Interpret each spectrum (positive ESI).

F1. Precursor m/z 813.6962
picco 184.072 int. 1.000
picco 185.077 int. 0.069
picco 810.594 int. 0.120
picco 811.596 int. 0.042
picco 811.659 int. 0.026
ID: C47H94N2O6P+; most likely C47H93N2O6P as [M+H]+. No structure assigned. A better scan would help confirm this. RT = 7.4 min

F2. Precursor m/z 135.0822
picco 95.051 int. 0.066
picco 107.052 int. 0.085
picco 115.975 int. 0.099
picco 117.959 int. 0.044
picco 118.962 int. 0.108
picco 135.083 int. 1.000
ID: Ion formula probably C9H11O+. Possibly formed in the source. RT = 6.7 min

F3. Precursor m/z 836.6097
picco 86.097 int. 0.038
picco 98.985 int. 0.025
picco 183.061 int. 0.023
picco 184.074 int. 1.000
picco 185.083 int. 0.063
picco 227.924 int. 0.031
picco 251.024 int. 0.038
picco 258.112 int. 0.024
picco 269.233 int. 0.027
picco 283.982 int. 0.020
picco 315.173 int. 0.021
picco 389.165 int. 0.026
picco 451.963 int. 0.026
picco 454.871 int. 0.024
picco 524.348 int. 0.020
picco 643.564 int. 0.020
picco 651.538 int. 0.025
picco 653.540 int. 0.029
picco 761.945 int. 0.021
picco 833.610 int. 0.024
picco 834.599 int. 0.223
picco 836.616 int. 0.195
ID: A weak lead: PC 40:6, C48H84NO8P, [M+H]+. The selected precursor is its M+2 isotope peak. RT = 7.1 min

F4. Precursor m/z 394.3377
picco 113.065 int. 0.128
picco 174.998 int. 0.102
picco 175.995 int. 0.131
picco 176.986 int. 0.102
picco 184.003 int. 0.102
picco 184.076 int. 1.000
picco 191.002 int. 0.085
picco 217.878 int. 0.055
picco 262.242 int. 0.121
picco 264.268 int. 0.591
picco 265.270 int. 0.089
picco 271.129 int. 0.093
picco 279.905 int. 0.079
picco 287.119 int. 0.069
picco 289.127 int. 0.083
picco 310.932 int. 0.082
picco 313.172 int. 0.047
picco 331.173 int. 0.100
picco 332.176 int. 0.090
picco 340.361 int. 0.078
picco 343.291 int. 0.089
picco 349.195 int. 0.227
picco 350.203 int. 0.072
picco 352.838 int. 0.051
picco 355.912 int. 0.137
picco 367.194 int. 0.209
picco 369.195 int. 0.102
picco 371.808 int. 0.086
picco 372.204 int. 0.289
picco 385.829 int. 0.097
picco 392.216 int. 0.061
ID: Candidate ion formulas, none certain: C24H44NO3+ (score 0.09, explains 30%). RT = 7.4 min

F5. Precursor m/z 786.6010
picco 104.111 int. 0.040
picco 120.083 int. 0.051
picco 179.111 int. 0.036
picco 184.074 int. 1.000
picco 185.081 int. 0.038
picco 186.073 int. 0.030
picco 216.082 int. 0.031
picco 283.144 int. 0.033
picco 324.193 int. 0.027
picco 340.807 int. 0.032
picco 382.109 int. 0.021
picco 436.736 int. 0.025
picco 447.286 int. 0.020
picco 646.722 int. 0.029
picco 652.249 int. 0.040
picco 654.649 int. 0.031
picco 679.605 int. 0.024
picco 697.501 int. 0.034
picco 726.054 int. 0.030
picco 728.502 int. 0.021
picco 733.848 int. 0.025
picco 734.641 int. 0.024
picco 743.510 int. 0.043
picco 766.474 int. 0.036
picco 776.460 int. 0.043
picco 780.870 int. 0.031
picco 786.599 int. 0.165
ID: Ion formula probably C44H85NO8P+. Likely class: Glycerophospholipids. RT = 6.4 min

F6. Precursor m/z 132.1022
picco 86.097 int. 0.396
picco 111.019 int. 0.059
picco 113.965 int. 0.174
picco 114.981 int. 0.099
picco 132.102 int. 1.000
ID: C6H14NO2+; most likely C6H13NO2 as [M+H]+. No structure assigned. Likely class: Carboxylic acids and derivatives. RT = 5.9 min.
Chance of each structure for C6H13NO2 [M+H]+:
- Isoleucine, CCC(C)C(N)C(=O)O, p=0.30
- Leucine, CC(C)CC(N)C(=O)O, p=0.05
- none of these, p=0.65

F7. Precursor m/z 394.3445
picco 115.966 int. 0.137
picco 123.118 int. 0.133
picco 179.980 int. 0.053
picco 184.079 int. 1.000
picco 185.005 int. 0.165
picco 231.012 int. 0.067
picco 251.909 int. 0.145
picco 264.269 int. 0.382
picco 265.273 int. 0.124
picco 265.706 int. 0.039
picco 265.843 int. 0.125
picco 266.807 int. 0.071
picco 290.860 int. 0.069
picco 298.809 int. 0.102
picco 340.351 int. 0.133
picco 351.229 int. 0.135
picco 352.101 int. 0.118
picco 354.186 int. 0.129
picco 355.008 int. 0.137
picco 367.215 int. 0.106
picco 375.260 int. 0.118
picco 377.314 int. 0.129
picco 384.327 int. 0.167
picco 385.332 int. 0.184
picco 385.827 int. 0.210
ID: Precursor loses NH3 to 377.314. RT = 7.1 min

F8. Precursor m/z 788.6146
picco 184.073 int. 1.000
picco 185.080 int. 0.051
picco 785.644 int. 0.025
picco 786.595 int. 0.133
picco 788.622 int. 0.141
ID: C44H87NO8P+; most likely C44H86NO8P as [M+H]+. No structure assigned. Likely class: Glycerophospholipids. A better scan would help confirm this. RT = 7.3 min

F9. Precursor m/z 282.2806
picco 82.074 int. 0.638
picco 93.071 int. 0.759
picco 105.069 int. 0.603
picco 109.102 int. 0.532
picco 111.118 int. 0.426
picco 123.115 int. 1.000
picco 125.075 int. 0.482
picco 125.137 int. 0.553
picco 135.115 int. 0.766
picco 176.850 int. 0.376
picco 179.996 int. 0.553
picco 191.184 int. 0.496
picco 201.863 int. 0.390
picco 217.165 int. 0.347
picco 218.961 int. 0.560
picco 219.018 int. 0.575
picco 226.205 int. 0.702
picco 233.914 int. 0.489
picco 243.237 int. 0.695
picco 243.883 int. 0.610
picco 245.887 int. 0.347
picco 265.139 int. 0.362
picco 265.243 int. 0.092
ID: No annotation. RT = 7.1 min

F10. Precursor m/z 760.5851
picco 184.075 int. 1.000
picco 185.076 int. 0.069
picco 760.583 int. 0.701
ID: Likely the lipid PC 34:1 (C42H82NO8P, [M+H]+). RT = 7.3 min

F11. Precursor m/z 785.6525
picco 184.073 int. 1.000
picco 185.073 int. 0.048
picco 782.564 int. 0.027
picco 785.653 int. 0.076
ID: Likely the lipid SM 40:2;O2 (C45H89N2O6P, [M+H]+). RT = 7.2 min

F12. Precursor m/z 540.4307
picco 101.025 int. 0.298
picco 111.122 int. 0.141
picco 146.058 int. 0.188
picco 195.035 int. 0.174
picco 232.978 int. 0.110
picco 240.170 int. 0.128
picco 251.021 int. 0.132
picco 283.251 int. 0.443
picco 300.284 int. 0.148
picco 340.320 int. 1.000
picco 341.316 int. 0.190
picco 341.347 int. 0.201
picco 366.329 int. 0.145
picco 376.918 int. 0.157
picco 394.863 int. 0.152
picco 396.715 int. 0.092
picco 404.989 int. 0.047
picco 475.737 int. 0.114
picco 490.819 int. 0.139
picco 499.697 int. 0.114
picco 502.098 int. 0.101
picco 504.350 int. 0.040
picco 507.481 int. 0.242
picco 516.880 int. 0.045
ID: Ion formula probably C31H58NO6+. RT = 6.2 min

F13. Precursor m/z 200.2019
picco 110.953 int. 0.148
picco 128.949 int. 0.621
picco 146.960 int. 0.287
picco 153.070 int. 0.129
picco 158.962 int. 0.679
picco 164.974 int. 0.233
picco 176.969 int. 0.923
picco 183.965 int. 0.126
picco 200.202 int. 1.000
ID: Ion formula probably C12H26NO+. Some main peaks are unassigned, so the spectrum may be mixed. RT = 5.5 min

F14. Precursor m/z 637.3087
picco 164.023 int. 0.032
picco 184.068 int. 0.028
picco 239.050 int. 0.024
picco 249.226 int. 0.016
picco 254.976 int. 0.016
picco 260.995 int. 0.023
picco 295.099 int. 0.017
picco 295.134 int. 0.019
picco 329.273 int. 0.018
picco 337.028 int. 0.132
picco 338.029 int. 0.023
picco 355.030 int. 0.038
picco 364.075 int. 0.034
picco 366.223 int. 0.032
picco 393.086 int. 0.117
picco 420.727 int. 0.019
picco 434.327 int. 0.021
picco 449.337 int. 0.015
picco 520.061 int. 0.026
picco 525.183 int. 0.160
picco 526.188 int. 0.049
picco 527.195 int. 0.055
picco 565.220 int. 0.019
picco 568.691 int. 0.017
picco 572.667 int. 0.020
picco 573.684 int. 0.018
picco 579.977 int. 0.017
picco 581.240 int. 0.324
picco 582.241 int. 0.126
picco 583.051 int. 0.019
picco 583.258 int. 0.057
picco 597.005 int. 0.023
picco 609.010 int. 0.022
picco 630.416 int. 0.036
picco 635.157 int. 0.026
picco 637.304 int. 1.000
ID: Ion formula probably C33H51O8P2+. RT = 7.2 min.
Chance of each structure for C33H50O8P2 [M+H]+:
- CC(C)(C)c1ccc(OP2(=O)OCC3(CO2)COP(=O)(Oc2ccc(C(C)(C)C)cc2C(C)(C)C)OC3)c(C(C)(C)C)c1, p=0.47
- none of these, p=0.53

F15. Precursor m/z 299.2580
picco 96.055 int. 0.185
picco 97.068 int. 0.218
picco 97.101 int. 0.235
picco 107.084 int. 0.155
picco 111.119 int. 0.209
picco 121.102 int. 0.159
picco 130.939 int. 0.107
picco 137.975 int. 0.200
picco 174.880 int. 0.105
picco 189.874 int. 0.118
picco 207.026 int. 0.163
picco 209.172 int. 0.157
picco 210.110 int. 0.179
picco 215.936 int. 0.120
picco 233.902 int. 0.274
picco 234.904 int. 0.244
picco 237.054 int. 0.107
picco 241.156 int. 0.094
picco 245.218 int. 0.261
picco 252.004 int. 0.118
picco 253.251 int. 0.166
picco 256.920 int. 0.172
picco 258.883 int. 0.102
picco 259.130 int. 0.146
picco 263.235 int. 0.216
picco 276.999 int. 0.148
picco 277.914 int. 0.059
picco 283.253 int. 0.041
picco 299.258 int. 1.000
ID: Precursor loses 2 H2O to 263.235, CH2O2 to 253.251. RT = 6.4 min

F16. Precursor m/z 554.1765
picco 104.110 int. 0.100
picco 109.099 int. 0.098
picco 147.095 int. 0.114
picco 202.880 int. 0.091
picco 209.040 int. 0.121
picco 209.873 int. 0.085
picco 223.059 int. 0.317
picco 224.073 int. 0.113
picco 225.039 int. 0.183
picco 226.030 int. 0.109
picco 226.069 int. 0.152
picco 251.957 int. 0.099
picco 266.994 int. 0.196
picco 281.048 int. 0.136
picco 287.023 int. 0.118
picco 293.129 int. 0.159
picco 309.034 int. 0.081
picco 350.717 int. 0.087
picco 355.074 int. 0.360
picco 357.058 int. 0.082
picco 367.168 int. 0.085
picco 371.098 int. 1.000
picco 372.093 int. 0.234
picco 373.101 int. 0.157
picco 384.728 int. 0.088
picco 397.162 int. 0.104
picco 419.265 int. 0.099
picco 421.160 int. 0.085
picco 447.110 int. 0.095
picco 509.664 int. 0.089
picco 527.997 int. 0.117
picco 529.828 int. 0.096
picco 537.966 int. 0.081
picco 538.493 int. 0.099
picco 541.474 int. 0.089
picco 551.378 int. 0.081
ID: Candidate ion formulas, none certain: C21H32NO16+ (score 0.42, explains 81%). RT = 7.4 min

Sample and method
Species: Homo sapiens
Mass spectrometer: maXis
Study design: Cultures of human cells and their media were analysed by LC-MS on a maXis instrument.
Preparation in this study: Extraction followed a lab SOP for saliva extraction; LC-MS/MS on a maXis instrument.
Material: cell culture
Method: maXis
Study: Human cell cultures
Keywords: cell cultures, media
